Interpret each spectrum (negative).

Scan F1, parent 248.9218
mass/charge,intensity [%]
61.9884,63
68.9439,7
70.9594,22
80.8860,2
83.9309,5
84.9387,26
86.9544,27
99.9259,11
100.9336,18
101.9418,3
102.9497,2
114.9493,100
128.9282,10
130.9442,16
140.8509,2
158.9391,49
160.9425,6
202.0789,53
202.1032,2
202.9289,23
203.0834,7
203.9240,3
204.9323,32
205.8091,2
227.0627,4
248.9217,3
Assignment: Reads as inorganic or metal-containing ion. Eluted at 0.5 min. CE 40.

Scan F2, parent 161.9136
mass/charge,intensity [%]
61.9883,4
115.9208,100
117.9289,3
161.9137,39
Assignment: Reads as inorganic or metal-containing ion. A better scan would help confirm this. Eluted at 0.5 min. CE 40.

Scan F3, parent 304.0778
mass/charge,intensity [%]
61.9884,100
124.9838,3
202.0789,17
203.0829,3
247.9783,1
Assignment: Ranked ion formulas (unconfirmed): C12H19NO4PS- (score 0.11, explains 76%). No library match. Eluted at 0.5 min. CE 40.

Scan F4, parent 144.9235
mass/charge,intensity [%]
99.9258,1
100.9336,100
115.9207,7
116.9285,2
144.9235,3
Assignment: Reads as inorganic or metal-containing ion. Eluted at 0.5 min. CE 40.

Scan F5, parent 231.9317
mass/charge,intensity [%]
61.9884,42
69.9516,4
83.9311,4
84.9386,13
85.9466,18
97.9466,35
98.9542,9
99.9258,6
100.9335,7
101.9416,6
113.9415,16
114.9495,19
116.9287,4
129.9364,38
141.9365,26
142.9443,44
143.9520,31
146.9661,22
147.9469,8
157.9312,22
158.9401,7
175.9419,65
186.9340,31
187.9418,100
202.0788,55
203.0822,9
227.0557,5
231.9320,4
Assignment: Reads as inorganic or metal-containing ion. Eluted at 0.5 min. CE 40.

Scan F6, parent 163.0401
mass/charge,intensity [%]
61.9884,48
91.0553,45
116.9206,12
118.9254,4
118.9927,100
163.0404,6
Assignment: Composition C9H7O3-; not identified further. Some main peaks are unassigned, so the spectrum may be mixed. The spectrum may be mixed. Eluted at 0.5 min. CE 40.

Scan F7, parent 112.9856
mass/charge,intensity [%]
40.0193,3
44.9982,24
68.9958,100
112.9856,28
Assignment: Likely Trifluoroacetic acid, O=C(O)C(F)(F)F (C2HF3O2, [M-H]-). Class: Carboxylic acids and derivatives. Eluted at 0.5 min. CE 40.
Structure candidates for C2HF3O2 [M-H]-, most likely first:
  Trifluoroacetic acid, O=C(O)C(F)(F)F, p=82%
  other, p=18%
Annotated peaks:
  68.9958: CF3- (CO2 lost)
  112.9856: C2F3O2- precursor

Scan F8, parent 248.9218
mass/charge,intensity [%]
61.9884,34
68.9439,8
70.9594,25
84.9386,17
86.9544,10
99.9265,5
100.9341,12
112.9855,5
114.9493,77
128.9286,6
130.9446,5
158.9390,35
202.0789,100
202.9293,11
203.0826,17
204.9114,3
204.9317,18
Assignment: Reads as inorganic or metal-containing ion. Eluted at 0.5 min. CE 40.

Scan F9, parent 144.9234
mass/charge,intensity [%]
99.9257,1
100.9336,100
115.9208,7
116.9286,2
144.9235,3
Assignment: Reads as inorganic or metal-containing ion. Eluted at 0.5 min. CE 40.

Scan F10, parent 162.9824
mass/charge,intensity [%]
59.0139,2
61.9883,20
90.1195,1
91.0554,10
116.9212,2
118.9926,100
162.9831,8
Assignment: Tentative composition C3F5O2-. Eluted at 0.5 min. CE 40.
Annotated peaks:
  118.9926: C2F5- (CO2 lost)
  162.9831: C3F5O2- precursor

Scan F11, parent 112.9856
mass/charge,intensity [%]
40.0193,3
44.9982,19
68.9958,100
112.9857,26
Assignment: Likely Trifluoroacetic acid, O=C(O)C(F)(F)F (C2HF3O2, [M-H]-). Eluted at 0.6 min. CE 40.
Structure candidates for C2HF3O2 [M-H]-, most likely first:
  Trifluoroacetic acid, O=C(O)C(F)(F)F, p=82%
  other, p=18%
Annotated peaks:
  68.9958: CF3- (CO2 lost)
  112.9857: C2F3O2- precursor

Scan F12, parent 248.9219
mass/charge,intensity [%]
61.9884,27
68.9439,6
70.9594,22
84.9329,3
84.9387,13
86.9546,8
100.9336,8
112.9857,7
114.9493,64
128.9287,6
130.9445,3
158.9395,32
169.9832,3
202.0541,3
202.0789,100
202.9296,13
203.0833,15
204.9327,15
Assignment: Reads as inorganic or metal-containing ion. Eluted at 0.6 min. CE 40.

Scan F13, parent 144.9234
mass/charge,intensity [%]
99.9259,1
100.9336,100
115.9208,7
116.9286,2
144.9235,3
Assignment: Reads as inorganic or metal-containing ion. Eluted at 0.6 min. CE 40.

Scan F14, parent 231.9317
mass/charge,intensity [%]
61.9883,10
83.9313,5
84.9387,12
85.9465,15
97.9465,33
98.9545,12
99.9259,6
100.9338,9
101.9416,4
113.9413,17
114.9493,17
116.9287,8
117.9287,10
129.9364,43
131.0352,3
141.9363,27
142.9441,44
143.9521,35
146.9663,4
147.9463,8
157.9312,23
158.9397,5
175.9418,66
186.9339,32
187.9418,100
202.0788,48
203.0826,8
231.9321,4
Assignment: Reads as inorganic or metal-containing ion. Eluted at 0.6 min. CE 40.

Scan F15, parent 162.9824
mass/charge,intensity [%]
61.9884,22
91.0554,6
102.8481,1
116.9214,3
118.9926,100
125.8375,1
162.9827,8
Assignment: Tentative composition C3F5O2-. Eluted at 0.6 min. CE 40.
Annotated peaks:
  118.9926: C2F5- (CO2 lost)
  162.9827: C3F5O2- precursor

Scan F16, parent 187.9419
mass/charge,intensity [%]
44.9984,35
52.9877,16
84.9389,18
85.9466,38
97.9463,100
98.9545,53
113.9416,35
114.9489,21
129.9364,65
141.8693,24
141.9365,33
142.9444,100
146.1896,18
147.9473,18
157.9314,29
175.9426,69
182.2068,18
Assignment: Reads as inorganic or metal-containing ion. Eluted at 0.6 min. CE 40.

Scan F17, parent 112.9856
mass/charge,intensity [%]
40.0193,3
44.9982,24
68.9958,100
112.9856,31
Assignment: Likely Trifluoroacetic acid, O=C(O)C(F)(F)F (C2HF3O2, [M-H]-). Eluted at 0.6 min. CE 40.
Structure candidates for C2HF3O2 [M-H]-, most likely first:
  Trifluoroacetic acid, O=C(O)C(F)(F)F, p=82%
  other, p=18%
Annotated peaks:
  68.9958: CF3- (CO2 lost)
  112.9856: C2F3O2- precursor

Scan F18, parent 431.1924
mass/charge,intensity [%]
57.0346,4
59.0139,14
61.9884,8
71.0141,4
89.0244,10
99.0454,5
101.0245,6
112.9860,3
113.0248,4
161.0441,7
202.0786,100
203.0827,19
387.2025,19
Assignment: Tentative composition C20H31O10-. Eluted at 0.6 min. CE 40.
Annotated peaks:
  57.0346: C3H5O-
  59.0139: C2H3O2-
  71.0141: C3H3O2-
  89.0244: C3H5O3-
  99.0454: C5H7O2-
  101.0245: C4H5O3-
  113.0248: C5H5O3-
  387.2025: C19H31O8- (CO2 lost)

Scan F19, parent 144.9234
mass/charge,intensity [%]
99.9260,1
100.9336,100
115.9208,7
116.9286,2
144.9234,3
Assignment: Reads as inorganic or metal-containing ion. Eluted at 0.6 min. CE 40.

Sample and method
Acquired on: Thermo Orbitrap Exploris 240
Study design: Gastrolobium bilobum plants were studied to find the biosynthetic pathway leading to fluoroacetate. Plants were grown with or without sodium fluoride or fed 13C-labelled precursors, and different tissues were extracted and analysed by untargeted HILIC LC-MS.
Preparation in this study: Frozen ground tissue extracted with biphasic MTBE/water/acetonitrile; aqueous phase analysed by HILIC ( BEH) on Orbitrap Exploris 240, negative mode; MS/MS on pooled samples.
Run type: pooled QC
Sample metadata: material: Plant; treatment factor: No Treatment; chromatography: HILIC; Acquity BEH (50 mm length × 2.1 mm i.d. 1.7 µm particle size)
Title: Untargeted analysis of Gastrolobium bilobum
Accession: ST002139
